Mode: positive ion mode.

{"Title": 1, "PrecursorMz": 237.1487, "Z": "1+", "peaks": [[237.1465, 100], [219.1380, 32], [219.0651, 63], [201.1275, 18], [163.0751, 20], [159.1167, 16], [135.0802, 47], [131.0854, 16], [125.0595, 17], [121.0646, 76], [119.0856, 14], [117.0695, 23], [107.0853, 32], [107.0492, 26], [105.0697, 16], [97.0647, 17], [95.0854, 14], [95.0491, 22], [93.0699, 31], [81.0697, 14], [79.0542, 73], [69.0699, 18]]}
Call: Losses from the precursor: H2O to 219.1380, 2 H2O to 201.1275. Low-mass fragments fit 159.1167 C12H15+, 135.0802 C9H11O+, 131.0854 C10H11+, 125.0595 C7H9O2+, 121.0646 C8H9O+, 119.0856 C9H11+, 117.0695 C9H9+, 107.0853 C8H11+, 107.0492 C7H7O+, 105.0697 C8H9+, 97.0647 C6H9O+, 95.0854 C7H11+, 95.0491 C6H7O+, 93.0699 C7H9+, 81.0697 C6H9+, 79.0542 C6H7+, 69.0699 C5H9+. Eluted at 3.7 min.

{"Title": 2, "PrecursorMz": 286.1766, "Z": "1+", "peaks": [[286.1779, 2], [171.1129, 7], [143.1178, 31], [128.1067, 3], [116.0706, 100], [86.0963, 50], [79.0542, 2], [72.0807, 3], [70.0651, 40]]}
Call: Tentatively Ala-Val-Pro, CC(N)C(=O)NC(C(=O)N1CCCC1C(=O)O)C(C)C or a related isomer (C13H23N3O4, [M+H]+). Class: Carboxylic acids and derivatives. Eluted at 3.5 min.
Fragment ions: 70.0651 C4H8N+; 86.0963 C5H12N+; 116.0706 C5H10NO2+; 143.1178 C7H15N2O+; 171.1129 C8H15N2O2+; 286.1779 C13H24N3O4+ precursor
Candidates for C13H23N3O4 [M+H]+, with the chance of each: 51% Ala-Val-Pro, CC(N)C(=O)NC(C(=O)N1CCCC1C(=O)O)C(C)C; 4% Val-Ala-Pro, CC(NC(=O)C(N)C(C)C)C(=O)N1CCCC1C(=O)O; 4% CC(C)CC(N)C(=O)NCC(=O)N1CCCC1C(=O)O; 41% other

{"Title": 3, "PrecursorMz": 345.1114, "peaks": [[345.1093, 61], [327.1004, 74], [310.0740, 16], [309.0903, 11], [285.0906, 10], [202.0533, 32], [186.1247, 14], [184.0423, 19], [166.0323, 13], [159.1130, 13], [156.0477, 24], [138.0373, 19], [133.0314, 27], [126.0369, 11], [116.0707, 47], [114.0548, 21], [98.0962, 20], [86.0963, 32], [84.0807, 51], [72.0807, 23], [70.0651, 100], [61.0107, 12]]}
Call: Best ion formula, uncertain: C14H21N2O6S+. This ion alone may not settle the call. Eluted at 3.6 min.
Fragment ions: 61.0107 C2H5S+; 70.0651 C4H8N+; 72.0807 C4H10N+; 84.0807 C5H10N+; 86.0963 C5H12N+; 98.0962 C6H12N+; 114.0548 C5H8NO2+; 116.0707 C5H10NO2+; 126.0369 C6H8NS+; 133.0314 C5H9O2S+; 138.0373 C7H8NS+; 156.0477 C7H10NOS+; 159.1130 C7H15N2O2+; 166.0323 C8H8NOS+; 184.0423 C8H10NO2S+; 202.0533 C8H12NO3S+; 285.0906 C12H17N2O4S+ (C2H4O2 lost); 309.0903 C14H17N2O4S+ (2 H2O lost); 310.0740 C14H16NO5S+ (H2O + NH3 lost); 327.1004 C14H19N2O5S+ (H2O lost); 345.1093 C14H21N2O6S+ precursor

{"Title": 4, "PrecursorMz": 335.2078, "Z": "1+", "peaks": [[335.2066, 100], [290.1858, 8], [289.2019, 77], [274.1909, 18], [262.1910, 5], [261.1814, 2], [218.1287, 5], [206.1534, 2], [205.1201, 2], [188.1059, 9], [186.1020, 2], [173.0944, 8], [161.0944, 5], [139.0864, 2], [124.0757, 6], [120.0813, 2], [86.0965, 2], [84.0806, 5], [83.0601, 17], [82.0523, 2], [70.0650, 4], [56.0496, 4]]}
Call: Losses from the precursor: CH3NO to 290.1858, CH2O2 to 289.2019. Ranked ion formulas (unconfirmed): C17H27N4O3+, score 0.81. If right, neutral C17H26N4O3, [M+H]+. Under C17H27N4O3+: fragments: 290.1858 C16H24N3O2+, 289.2019 C16H25N4O+, 274.1909 C16H24N3O+, 262.1910 C15H24N3O+, 218.1287 C12H16N3O+, 188.1059 C12H14NO+, 124.0757 C7H10NO+, 84.0806 C5H10N+, 83.0601 C4H7N2+, 70.0650 C4H8N+, 56.0496 C3H6N+. Eluted at 3.6 min.

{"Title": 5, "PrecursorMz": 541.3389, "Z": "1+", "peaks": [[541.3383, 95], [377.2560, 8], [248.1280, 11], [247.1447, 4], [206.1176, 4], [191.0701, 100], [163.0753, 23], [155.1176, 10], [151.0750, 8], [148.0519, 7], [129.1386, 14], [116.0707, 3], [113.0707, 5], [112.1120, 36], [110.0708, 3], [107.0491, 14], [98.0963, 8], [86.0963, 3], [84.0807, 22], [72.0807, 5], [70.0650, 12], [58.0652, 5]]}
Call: Ion C30H45N4O5+, likely [M+H]+ of C30H44N4O5; structure open. Eluted at 3.6 min.
Fragment ions: 58.0652 C3H8N+; 70.0650 C4H8N+; 72.0807 C4H10N+; 84.0807 C5H10N+; 98.0963 C6H12N+; 107.0491 C7H7O+; 112.1120 C7H14N+; 113.0707 C5H9N2O+; 129.1386 C7H17N2+; 151.0750 C9H11O2+; 155.1176 C8H15N2O+; 163.0753 C10H11O2+; 191.0701 C11H11O3+; 206.1176 C12H16NO2+; 248.1280 C14H18NO3+; 541.3383 C30H45N4O5+ precursor

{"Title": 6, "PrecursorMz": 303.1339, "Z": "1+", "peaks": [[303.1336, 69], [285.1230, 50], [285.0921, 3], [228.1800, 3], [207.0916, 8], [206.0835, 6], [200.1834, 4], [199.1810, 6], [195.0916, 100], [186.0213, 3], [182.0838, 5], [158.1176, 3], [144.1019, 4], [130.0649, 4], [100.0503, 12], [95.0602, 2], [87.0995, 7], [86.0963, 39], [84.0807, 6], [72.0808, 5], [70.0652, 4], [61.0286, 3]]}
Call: Tentatively Aspergillspin B, OCC(O)C(O)CC(O)c1nccc2c1[nH]c1ccccc12 (C16H18N2O4, [M+H]+). Eluted at 3.5 min.
Fragment ions: 70.0652 C4H8N+; 72.0808 C4H10N+; 84.0807 C5H10N+; 86.0963 C5H12N+; 144.1019 C7H14NO2+; 195.0916 C13H11N2+; 207.0916 C14H11N2+ (C2H8O4 lost); 285.1230 C16H17N2O3+ (H2O lost); 303.1336 C16H19N2O4+ precursor
Candidates for C16H18N2O4 [M+H]+, with the chance of each: 67% Aspergillspin B, OCC(O)C(O)CC(O)c1nccc2c1[nH]c1ccccc12; 33% other

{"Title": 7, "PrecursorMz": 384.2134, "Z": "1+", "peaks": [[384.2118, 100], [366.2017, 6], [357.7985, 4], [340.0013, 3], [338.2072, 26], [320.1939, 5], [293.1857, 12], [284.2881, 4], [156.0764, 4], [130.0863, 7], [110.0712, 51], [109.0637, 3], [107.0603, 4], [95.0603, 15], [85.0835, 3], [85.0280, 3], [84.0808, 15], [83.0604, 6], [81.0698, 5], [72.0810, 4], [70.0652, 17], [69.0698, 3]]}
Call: Ion C18H30N3O6+, likely [M+H]+ of C18H29N3O6; structure open. Eluted at 3.5 min.
Fragment ions: 69.0698 C5H9+; 70.0652 C4H8N+; 72.0810 C4H10N+; 81.0698 C6H9+; 83.0604 C4H7N2+; 84.0808 C5H10N+; 85.0280 C4H5O2+; 95.0603 C5H7N2+; 107.0603 C6H7N2+; 110.0712 C5H8N3+; 130.0863 C6H12NO2+; 156.0764 C6H10N3O2+; 293.1857 C16H25N2O3+ (C2H5NO3 lost); 338.2072 C17H28N3O4+ (CH2O2 lost); 366.2017 C18H28N3O5+ (H2O lost); 384.2118 C18H30N3O6+ precursor
Candidates for C18H29N3O6 [M+H]+, with the chance of each: 12% O=C(O)CCCCCCCCCC(O)C(=O)NC(Cc1cnc[nH]1)C(=O)O (in silico); 3% O=C(CCCCCCCC(=O)OCCCO)NC(Cc1c[nH]cn1)C(=O)O (in silico); 85% other

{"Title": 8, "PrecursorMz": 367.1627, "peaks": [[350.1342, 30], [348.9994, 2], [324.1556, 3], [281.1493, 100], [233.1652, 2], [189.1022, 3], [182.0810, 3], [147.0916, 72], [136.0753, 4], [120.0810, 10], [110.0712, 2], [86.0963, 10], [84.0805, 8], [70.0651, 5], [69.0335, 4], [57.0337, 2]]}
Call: Best ion formula, uncertain: C16H28KN2O5+. This ion alone may not settle the call. Eluted at 3.5 min.
Fragment ions: 69.0335 C4H5O+; 70.0651 C4H8N+; 84.0805 C5H10N+; 86.0963 C5H12N+; 120.0810 C8H10N+; 147.0916 C9H11N2+; 281.1493 C14H21N2O4+ (C2H7KO lost)

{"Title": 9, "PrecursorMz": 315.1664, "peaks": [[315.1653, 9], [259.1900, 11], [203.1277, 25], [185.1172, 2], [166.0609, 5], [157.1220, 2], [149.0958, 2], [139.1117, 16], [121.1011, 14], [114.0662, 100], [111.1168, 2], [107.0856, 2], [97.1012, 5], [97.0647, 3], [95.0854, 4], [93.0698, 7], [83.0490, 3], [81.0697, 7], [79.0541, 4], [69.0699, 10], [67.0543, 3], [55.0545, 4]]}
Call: Best ion formula, uncertain: C13H23N4O5+. This spectrum alone may not be enough to confirm it. Eluted at 3.7 min.
Fragment ions: 69.0699 C5H9+; 81.0697 C6H9+; 93.0698 C7H9+; 97.1012 C7H13+; 114.0662 C4H8N3O+; 121.1011 C9H13+; 139.1117 C9H15O+; 166.0609 C7H8N3O2+; 203.1277 C10H19O4+; 315.1653 C13H23N4O5+ precursor

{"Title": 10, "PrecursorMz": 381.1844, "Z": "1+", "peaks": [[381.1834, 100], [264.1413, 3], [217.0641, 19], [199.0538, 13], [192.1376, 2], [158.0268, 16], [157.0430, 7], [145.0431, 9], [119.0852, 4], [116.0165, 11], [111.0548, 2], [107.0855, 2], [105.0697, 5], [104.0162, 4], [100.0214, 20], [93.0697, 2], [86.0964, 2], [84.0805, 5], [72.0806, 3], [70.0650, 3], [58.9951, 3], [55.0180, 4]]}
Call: Best ion formula, uncertain: C18H26N3O6+. What was isolated is the M+1 isotope of that ion. Eluted at 3.6 min.

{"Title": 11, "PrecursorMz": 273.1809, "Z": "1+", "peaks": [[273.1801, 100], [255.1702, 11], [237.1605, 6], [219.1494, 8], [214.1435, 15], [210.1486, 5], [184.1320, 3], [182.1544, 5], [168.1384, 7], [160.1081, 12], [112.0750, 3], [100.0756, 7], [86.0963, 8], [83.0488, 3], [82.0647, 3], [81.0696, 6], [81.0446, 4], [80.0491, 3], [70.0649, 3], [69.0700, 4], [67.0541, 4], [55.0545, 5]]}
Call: Best ion formula, uncertain: C13H25N2O4+. Eluted at 3.7 min.
Fragment ions: 55.0545 C4H7+; 67.0541 C5H7+; 69.0700 C5H9+; 70.0649 C4H8N+; 80.0491 C5H6N+; 81.0446 C4H5N2+; 81.0696 C6H9+; 82.0647 C5H8N+; 83.0488 C5H7O+; 86.0963 C5H12N+; 100.0756 C5H10NO+; 112.0750 C6H10NO+; 168.1384 C10H18NO+; 182.1544 C11H20NO+ (C2H5NO3 lost); 210.1486 C12H20NO2+ (CH5NO2 lost); 214.1435 C11H20NO3+ (C2H5NO lost); 219.1494 C13H19N2O+ (3 H2O lost); 237.1605 C13H21N2O2+ (2 H2O lost); 255.1702 C13H23N2O3+ (H2O lost); 273.1801 C13H25N2O4+ precursor

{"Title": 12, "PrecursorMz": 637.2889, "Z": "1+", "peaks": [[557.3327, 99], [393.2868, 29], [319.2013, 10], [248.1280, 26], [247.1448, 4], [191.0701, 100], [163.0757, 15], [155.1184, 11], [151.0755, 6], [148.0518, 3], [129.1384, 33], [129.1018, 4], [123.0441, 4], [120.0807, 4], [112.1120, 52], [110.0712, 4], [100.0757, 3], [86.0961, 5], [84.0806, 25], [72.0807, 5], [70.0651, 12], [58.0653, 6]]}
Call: Losses from the precursor: SO3 to 557.3327. Low-mass fragments fit 155.1184 C8H15N2O+, 151.0755 C9H11O2+, 129.1384 C7H17N2+, 112.1120 C7H14N+, 86.0961 C5H12N+, 84.0806 C5H10N+, 72.0807 C4H10N+, 70.0651 C4H8N+, 58.0653 C3H8N+. Eluted at 3.6 min.

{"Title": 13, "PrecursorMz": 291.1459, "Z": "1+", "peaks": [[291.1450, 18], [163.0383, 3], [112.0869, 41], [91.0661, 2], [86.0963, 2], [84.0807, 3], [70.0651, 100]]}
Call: Low-mass fragments fit 112.0869 C5H10N3+, 70.0651 C4H8N+. Ranked ion formulas (unconfirmed): C14H19N4O3+, score 0.23. Eluted at 3.4 min.

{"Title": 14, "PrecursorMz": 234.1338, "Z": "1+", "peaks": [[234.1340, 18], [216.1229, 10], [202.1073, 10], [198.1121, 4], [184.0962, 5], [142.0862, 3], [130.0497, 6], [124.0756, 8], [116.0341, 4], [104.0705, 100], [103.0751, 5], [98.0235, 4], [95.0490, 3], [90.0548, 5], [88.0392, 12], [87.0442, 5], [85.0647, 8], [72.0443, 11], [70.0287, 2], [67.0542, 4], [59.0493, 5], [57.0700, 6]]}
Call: Tentatively Methyl pantothenate, COC(=O)CCNC(=O)C(O)C(C)(C)CO (C10H19NO5, [M+H]+). Eluted at 3.6 min.
Fragment ions: 57.0700 C4H9+; 59.0493 C3H7O+; 72.0443 C3H6NO+; 85.0647 C5H9O+; 87.0442 C4H7O2+; 88.0392 C3H6NO2+; 90.0548 C3H8NO2+; 103.0751 C5H11O2+; 104.0705 C4H10NO2+; 124.0756 C7H10NO+; 130.0497 C5H8NO3+; 184.0962 C9H14NO3+ (CH6O2 lost); 202.1073 C9H16NO4+ (CH4O lost); 216.1229 C10H18NO4+ (H2O lost); 234.1340 C10H20NO5+ precursor
Candidates for C10H19NO5 [M+H]+, with the chance of each: 65% Methyl pantothenate, COC(=O)CCNC(=O)C(O)C(C)(C)CO; 35% other

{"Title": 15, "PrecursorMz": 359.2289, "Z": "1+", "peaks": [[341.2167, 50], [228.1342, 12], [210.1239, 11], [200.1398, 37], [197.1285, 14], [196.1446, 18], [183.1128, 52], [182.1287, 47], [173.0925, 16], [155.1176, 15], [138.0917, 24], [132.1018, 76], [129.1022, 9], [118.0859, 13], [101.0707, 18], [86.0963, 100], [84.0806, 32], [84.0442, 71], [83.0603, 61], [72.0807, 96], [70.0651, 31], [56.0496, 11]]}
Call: Tentatively Gln-Val-Leu, CC(C)CC(NC(=O)C(NC(=O)C(N)CCC(N)=O)C(C)C)C(=O)O or a related isomer (C16H30N4O5, [M+H]+). Eluted at 3.6 min.
Fragment ions: 56.0496 C3H6N+; 70.0651 C4H8N+; 72.0807 C4H10N+; 83.0603 C4H7N2+; 84.0442 C4H6NO+; 84.0806 C5H10N+; 86.0963 C5H12N+; 101.0707 C4H9N2O+; 118.0859 C5H12NO2+; 129.1022 C6H13N2O+; 132.1018 C6H14NO2+; 138.0917 C8H12NO+; 155.1176 C8H15N2O+; 173.0925 C7H13N2O3+; 182.1287 C9H16N3O+; 183.1128 C9H15N2O2+; 196.1446 C10H18N3O+; 197.1285 C10H17N2O2+; 200.1398 C9H18N3O2+; 210.1239 C10H16N3O2+; 228.1342 C10H18N3O3+; 341.2167 C16H29N4O4+ (H2O lost)
Candidates for C16H30N4O5 [M+H]+, with the chance of each: 26% Gln-Val-Leu, CC(C)CC(NC(=O)C(NC(=O)C(N)CCC(N)=O)C(C)C)C(=O)O; 7% Gln-Val-Ile, CCC(C)C(NC(=O)C(NC(=O)C(N)CCC(N)=O)C(C)C)C(=O)O; 67% other

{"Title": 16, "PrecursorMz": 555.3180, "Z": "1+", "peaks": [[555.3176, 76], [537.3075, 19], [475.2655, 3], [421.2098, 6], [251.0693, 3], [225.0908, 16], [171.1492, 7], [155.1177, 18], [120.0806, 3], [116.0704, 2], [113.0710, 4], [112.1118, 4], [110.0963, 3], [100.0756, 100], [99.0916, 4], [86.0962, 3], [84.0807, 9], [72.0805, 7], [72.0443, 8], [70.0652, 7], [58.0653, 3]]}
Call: Losses from the precursor: H2O to 537.3075. Low-mass fragments fit 171.1492 C9H19N2O+, 155.1177 C8H15N2O+, 100.0756 C5H10NO+, 84.0807 C5H10N+, 72.0805 C4H10N+, 72.0443 C3H6NO+, 70.0652 C4H8N+. Ranked ion formulas (unconfirmed): C30H43N4O6+, score 0.41. Eluted at 3.6 min.

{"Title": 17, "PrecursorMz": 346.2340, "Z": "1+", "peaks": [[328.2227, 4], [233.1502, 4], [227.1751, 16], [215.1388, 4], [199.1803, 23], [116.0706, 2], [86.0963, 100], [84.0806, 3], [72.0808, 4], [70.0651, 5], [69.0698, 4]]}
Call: Tentatively Leu-Leu-Thr, CC(C)CC(N)C(=O)NC(CC(C)C)C(=O)NC(C(=O)O)C(C)O or a related isomer (C16H31N3O5, [M+H]+). Eluted at 3.5 min.
Fragment ions: 69.0698 C5H9+; 70.0651 C4H8N+; 72.0808 C4H10N+; 86.0963 C5H12N+; 199.1803 C11H23N2O+; 215.1388 C10H19N2O3+; 227.1751 C12H23N2O2+; 328.2227 C16H30N3O4+ (H2O lost)

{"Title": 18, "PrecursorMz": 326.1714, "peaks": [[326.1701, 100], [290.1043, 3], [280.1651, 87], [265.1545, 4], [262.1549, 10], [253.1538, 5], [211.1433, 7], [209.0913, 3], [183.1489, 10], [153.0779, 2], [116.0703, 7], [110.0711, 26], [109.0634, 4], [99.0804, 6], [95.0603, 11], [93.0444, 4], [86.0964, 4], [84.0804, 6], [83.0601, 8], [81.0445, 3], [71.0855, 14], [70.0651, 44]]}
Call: Best ion formula, uncertain: C15H24N3O5+. A better scan would help confirm this. Eluted at 3.6 min.
Fragment ions: 70.0651 C4H8N+; 71.0855 C5H11+; 83.0601 C4H7N2+; 84.0804 C5H10N+; 86.0964 C5H12N+; 93.0444 C5H5N2+; 95.0603 C5H7N2+; 99.0804 C6H11O+; 110.0711 C5H8N3+; 116.0703 C5H10NO2+; 183.1489 C10H19N2O+; 211.1433 C11H19N2O2+; 253.1538 C13H21N2O3+ (C2H3NO2 lost); 262.1549 C14H20N3O2+ (CH2O2 + H2O lost); 265.1545 C14H21N2O3+ (CH3NO2 lost); 280.1651 C14H22N3O3+ (CH2O2 lost); 326.1701 C15H24N3O5+ precursor

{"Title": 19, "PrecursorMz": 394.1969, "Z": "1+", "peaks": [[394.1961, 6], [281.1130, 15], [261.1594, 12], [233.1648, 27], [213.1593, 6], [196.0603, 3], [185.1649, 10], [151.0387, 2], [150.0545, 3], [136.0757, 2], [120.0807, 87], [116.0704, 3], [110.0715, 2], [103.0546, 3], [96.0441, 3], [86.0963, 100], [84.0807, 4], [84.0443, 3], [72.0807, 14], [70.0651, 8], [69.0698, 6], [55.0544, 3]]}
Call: Tentatively Ile-Phe-Asp, CCC(C)C(N)C(=O)NC(Cc1ccccc1)C(=O)NC(CC(=O)O)C(=O)O or a related isomer (C19H27N3O6, [M+H]+). Class: Carboxylic acids and derivatives. Eluted at 3.6 min.
Fragment ions: 69.0698 C5H9+; 70.0651 C4H8N+; 72.0807 C4H10N+; 84.0807 C5H10N+; 86.0963 C5H12N+; 120.0807 C8H10N+; 185.1649 C10H21N2O+; 213.1593 C11H21N2O2+; 233.1648 C14H21N2O+; 261.1594 C15H21N2O2+; 281.1130 C13H17N2O5+; 394.1961 C19H28N3O6+ precursor
Candidates for C19H27N3O6 [M+H]+, with the chance of each: 50% Ile-Phe-Asp, CCC(C)C(N)C(=O)NC(Cc1ccccc1)C(=O)NC(CC(=O)O)C(=O)O; 9% Leu-Phe-Asp, CC(C)CC(N)C(=O)NC(Cc1ccccc1)C(=O)NC(CC(=O)O)C(=O)O; 41% other

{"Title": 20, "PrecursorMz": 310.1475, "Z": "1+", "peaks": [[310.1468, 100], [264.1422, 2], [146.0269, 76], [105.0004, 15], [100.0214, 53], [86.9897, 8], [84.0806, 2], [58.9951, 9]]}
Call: Ranked ion formulas (unconfirmed): C16H24NO3S+, score 0.85. If right, neutral C16H23NO3S, [M+H]+. Under C16H24NO3S+: peaks explained: 146.0269 C5H8NO2S+, 105.0004 C3H5O2S+, 100.0214 C4H6NS+, 86.9897 C3H3OS+, 58.9951 C2H3S+. Eluted at 3.5 min.

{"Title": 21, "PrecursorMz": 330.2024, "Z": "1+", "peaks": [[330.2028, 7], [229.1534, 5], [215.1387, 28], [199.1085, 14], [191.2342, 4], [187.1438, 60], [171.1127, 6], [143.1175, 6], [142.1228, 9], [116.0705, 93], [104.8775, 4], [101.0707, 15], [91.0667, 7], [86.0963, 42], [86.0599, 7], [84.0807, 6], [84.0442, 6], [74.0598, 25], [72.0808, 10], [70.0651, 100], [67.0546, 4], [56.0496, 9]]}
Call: Ion C15H28N3O5+, likely [M+H]+ of C15H27N3O5; structure open. Class: Carboxylic acids and derivatives. Eluted at 3.5 min.
Fragment ions: 56.0496 C3H6N+; 67.0546 C5H7+; 70.0651 C4H8N+; 72.0808 C4H10N+; 74.0598 C3H8NO+; 84.0442 C4H6NO+; 84.0807 C5H10N+; 86.0599 C4H8NO+; 86.0963 C5H12N+; 101.0707 C4H9N2O+; 116.0705 C5H10NO2+; 142.1228 C8H16NO+; 143.1175 C7H15N2O+; 171.1127 C8H15N2O2+; 187.1438 C9H19N2O2+; 199.1085 C9H15N2O3+; 215.1387 C10H19N2O3+; 330.2028 C15H28N3O5+ precursor
Candidates for C15H27N3O5 [M+H]+, with the chance of each: 17% Thr-Ile-Pro, CCC(C)C(NC(=O)C(N)C(C)O)C(=O)N1CCCC1C(=O)O; 9% Thr-Leu-Pro, CC(C)CC(NC(=O)C(N)C(C)O)C(=O)N1CCCC1C(=O)O; 74% other

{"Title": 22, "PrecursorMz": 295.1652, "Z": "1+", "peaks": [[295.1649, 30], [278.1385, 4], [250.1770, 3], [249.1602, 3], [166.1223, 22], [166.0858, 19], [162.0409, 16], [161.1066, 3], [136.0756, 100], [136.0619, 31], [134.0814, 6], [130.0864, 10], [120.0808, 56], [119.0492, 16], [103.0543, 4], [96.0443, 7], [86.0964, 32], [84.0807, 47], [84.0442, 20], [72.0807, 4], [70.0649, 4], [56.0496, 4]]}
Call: [M+H]+ of C15H22N2O4; probably H-Tyr-Ile-OH, CCC(C)C(NC(=O)C(N)Cc1ccc(O)cc1)C(=O)O or a near isomer. Eluted at 3.5 min.
Fragment ions: 72.0807 C4H10N+; 84.0442 C4H6NO+; 84.0807 C5H10N+; 86.0964 C5H12N+; 96.0443 C5H6NO+; 103.0543 C8H7+; 119.0492 C8H7O+; 120.0808 C8H10N+; 130.0864 C6H12NO2+; 134.0814 C5H12NO3+; 136.0756 C8H10NO+; 166.0858 C9H12NO2+; 166.1223 C10H16NO+; 295.1649 C15H23N2O4+ precursor
Candidates for C15H22N2O4 [M+H]+, with the chance of each: 11% H-Tyr-Leu-OH, CC(C)CC(NC(=O)C(N)Cc1ccc(O)cc1)C(=O)O; 7% H-Tyr-Ile-OH, CCC(C)C(NC(=O)C(N)Cc1ccc(O)cc1)C(=O)O; 82% other

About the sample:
Species: Mus musculus
MS platform: Q Exactive
Study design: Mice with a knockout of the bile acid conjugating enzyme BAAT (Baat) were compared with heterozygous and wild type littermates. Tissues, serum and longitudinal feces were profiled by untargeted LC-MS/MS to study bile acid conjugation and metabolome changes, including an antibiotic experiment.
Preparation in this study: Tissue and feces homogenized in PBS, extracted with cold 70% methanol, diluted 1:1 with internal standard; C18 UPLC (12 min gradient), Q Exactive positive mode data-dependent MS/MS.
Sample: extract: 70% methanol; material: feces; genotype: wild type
Project: BAAT knockout mouse metabolome
Tags: Mouse, bile acid, BAAT
